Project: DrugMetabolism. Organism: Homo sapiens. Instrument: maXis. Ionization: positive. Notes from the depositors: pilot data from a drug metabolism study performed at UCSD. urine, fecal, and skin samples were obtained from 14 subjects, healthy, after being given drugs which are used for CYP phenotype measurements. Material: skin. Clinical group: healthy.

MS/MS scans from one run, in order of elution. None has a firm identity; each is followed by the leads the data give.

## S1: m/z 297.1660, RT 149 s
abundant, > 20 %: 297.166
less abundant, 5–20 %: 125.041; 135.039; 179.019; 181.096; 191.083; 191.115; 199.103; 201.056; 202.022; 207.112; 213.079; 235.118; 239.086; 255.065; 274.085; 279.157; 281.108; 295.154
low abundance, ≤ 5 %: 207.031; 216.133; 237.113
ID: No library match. No formula scored well. Mass differences fit H2O to 279.157.

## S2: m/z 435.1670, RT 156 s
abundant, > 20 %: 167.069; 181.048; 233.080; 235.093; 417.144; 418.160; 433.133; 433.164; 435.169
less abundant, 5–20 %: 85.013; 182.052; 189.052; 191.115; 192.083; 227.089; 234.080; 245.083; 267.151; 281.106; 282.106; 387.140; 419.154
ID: Tentatively Ciwujiatone, COc1cc(C(=O)C2COC(c3cc(OC)c(O)c(OC)c3)C2CO)cc(OC)c1O or a related isomer (C22H26O9, [M+H]+). Likely class: Furanoid lignans. This scan alone may not settle the call. (p = 0.50).
Structure candidates for C22H26O9 [M+H]+, most likely first: 0.36 Ciwujiatone, COc1cc(C(=O)C2COC(c3cc(OC)c(O)c(OC)c3)C2CO)cc(OC)c1O; 0.64 other

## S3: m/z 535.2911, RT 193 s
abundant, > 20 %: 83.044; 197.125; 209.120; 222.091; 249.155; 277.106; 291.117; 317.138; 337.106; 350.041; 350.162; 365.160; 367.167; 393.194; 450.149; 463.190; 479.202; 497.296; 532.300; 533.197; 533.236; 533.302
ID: Best ion formula, uncertain: C27H44NaO9+. This scan alone may not settle the call. Some main peaks are unassigned, so the spectrum may be mixed.

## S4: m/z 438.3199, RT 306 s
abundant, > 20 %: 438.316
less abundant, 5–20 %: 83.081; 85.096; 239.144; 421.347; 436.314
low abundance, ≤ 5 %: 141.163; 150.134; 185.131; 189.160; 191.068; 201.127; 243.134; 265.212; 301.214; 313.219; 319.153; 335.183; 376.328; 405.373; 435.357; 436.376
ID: The ion is C23H45NNaO5+. This ion alone may not settle the call.

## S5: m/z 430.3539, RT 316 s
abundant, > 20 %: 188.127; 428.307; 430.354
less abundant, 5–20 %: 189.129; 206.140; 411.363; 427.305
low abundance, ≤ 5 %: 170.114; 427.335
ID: Ion C24H48NO5+, likely [M+H]+ of C24H47NO5; structure open. Likely class: Fatty Acyls. This scan alone may not settle the call. (p = 0.90)

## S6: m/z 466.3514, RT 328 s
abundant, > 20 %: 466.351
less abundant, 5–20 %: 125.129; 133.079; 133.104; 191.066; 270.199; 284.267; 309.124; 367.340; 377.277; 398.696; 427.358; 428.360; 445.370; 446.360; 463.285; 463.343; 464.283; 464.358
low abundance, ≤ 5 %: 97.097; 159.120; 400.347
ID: Best ion formula, uncertain: C25H49NNaO5+. This ion alone may not settle the call.

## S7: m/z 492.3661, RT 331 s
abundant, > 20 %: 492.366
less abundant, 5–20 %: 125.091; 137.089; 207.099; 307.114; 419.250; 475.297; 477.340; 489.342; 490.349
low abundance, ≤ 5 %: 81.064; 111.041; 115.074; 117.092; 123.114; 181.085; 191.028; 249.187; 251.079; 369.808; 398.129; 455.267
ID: The ion is C27H51NNaO5+. This ion alone may not settle the call.

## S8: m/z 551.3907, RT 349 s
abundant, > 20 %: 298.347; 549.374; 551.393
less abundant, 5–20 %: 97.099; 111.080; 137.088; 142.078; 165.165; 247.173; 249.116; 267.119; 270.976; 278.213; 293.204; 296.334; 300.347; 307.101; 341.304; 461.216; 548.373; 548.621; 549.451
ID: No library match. No formula scored well. By mass alone: 97.099 C7H13+.

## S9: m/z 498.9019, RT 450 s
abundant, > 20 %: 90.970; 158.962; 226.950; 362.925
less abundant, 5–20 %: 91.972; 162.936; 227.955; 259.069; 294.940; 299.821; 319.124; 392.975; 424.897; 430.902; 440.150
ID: Reads as inorganic or metal-containing ion. (p = 0.80)
